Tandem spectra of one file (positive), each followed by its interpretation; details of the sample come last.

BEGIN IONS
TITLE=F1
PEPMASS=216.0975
115.0533 91 C9H7+ (C4H7NO2 lost)
116.0576 14
128.0614 99
129.0686 44 C10H9+ (C3H5NO2 lost)
140.0490 9 C10H6N+ (C3H8O2 lost)
142.0645 43 C10H8N+ (C3H6O2 lost)
143.0849 100 C11H11+ (C2H3NO2 lost)
144.0877 13
152.0619 9
153.0694 17 C12H9+ (CH5NO2 lost)
154.0652 9 C11H8N+ (C2H6O2 lost)
155.0617 14
168.0806 13 C12H10N+ (CH4O2 lost)
170.0961 56 C12H12N+ (CH2O2 lost)
END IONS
C13H14NO2+; most likely C13H13NO2 as [M+H]+. No structure assigned. Eluted at 4.3 min.

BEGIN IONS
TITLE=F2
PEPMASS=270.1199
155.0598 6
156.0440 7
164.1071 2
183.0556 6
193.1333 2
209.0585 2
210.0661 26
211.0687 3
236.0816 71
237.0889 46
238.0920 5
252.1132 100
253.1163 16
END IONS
Likely calcium adduct ion: CaC12H24NOS+. Eluted at 4.3 min.

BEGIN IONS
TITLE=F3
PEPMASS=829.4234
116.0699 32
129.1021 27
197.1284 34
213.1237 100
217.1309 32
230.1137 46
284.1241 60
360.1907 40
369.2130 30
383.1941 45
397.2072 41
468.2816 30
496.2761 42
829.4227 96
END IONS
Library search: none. Formula: undetermined. Small ions: 116.0699 C5H10NO2+. Eluted at 4.4 min.

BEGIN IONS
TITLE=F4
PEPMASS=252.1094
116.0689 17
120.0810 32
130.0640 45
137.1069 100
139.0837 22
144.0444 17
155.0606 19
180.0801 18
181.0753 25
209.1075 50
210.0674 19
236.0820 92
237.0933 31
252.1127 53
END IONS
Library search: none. Formula: undetermined. Small ions: 116.0689 C5H10NO2+. Eluted at 4.4 min.

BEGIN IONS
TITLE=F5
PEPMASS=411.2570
102.0536 21 C4H8NO2+
110.0693 22 C5H8N3+
116.0696 75 C5H10NO2+
136.0750 26 C8H10NO+
140.0711 22 C7H10NO2+
153.1015 51 C8H13N2O+
169.1343 31 C9H17N2O+
183.1487 26 C10H19N2O+
197.1286 49 C10H17N2O2+
213.1238 100
215.1387 86 C10H19N2O3+ (C10H16N2O2 lost)
217.1187 22
297.1237 28
298.1752 28
END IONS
C20H35N4O5+; most likely C20H34N4O5 as [M+H]+. No structure assigned. This scan alone may not settle the call. Eluted at 4.5 min.

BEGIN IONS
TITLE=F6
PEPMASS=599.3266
116.0697 16 C5H10NO2+
129.1015 8 C6H13N2O+
181.0965 6 C9H13N2O2+
183.1489 12 C10H19N2O+
211.1440 7 C11H19N2O2+
213.1236 31
223.1179 6
230.1146 7
245.1281 7
312.1916 8
360.1919 11
427.2537 6
439.2455 7
599.3295 100 C29H43N8O6+ (precursor)
END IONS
C29H43N8O6+; most likely C29H42N8O6 as [M+H]+. No structure assigned. This scan alone may not settle the call. Eluted at 4.5 min.

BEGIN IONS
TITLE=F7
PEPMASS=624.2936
110.0700 74 C5H8N3+
116.0700 30 C5H10NO2+
155.0813 28 C7H11N2O2+
213.1235 86 C10H17N2O3+
227.1130 51
229.0972 24
230.1129 51
241.1170 23
284.1249 34
413.2395 94
414.2433 26
415.2186 100
580.3090 34 C26H42N7O8+ (CO2 lost)
624.2979 21 C27H42N7O10+ (precursor)
END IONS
Tentative composition C27H42N7O10+. This spectrum alone may not be enough to confirm it. Eluted at 4.6 min.

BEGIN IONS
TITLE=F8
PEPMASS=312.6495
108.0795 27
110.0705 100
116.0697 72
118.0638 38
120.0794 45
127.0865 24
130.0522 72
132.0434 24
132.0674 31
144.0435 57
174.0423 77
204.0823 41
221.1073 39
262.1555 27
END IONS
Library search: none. Formula: undetermined. Eluted at 4.6 min.

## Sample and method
Sample origin: Photorhabdus or Xenorhabdus
MS platform: impact
Preparation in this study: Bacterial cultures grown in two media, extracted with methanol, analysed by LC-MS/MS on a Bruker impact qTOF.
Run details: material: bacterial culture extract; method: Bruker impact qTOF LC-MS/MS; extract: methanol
Dataset: PhotoXeno Thai screen
Repository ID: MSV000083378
